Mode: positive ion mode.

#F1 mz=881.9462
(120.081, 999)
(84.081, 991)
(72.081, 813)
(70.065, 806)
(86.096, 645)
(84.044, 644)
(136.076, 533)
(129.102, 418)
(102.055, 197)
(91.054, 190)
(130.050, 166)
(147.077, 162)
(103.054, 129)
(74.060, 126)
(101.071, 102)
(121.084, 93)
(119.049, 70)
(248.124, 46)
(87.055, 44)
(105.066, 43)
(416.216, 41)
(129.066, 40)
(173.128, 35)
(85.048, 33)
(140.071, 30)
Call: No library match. Formula: undetermined. By mass alone: 120.081 C8H10N+, 86.096 C5H12N+, 84.081 C5H10N+, 72.081 C4H10N+, 70.065 C4H8N+. Often a marker: 120.081 (phenylalanine immonium), 86.096 (leucine or isoleucine immonium), 84.081 (lysine or pipecolate immonium); isomers are possible. Elutes at 546 s.

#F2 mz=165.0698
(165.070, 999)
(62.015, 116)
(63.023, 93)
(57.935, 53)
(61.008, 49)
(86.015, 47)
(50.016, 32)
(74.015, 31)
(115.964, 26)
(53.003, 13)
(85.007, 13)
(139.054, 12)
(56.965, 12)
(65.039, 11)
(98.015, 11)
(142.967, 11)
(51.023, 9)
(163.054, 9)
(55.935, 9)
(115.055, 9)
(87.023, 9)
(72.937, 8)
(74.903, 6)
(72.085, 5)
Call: Tentative composition C13H9+. Confidence 0.90. Elutes at 598 s.
Chance of each structure: 0.25 Fluorenol, OC1c2ccccc2-c2ccccc21 as [M+H-H2O]+; 0.13 Benzophenone, O=C(c1ccccc1)c1ccccc1 as [M+H-H2O]+; 0.05 cyclopenta[a]naphthalene, C1=Cc2ccc3ccccc3c2C=1 as [M+H]+; 0.57 other

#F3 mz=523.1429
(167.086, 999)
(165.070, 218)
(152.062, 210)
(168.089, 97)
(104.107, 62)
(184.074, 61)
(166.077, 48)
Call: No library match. Formula candidates: C16H31N2O15S+ 0.15. By mass alone: 104.107 C5H14NO+. Elutes at 598 s.

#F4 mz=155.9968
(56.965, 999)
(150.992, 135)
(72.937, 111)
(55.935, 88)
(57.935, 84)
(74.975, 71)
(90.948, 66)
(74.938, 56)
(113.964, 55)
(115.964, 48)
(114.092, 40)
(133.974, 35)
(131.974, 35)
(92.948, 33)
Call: Likely inorganic or metal-containing ion. Confidence 0.65. Elutes at 599 s.

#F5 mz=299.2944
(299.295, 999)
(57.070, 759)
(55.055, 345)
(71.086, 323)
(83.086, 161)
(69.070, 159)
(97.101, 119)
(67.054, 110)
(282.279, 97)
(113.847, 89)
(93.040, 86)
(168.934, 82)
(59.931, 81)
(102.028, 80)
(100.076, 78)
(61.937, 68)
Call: C19H39O2+; most likely C19H38O2 as [M+H]+. No structure assigned. Class: Fatty Acyls. Confidence 0.90. Elutes at 861 s.

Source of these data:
Species: Homo sapiens
Acquired on: Q Exactive
Clinical group: first episode psychosis
Material: plasma
Dataset: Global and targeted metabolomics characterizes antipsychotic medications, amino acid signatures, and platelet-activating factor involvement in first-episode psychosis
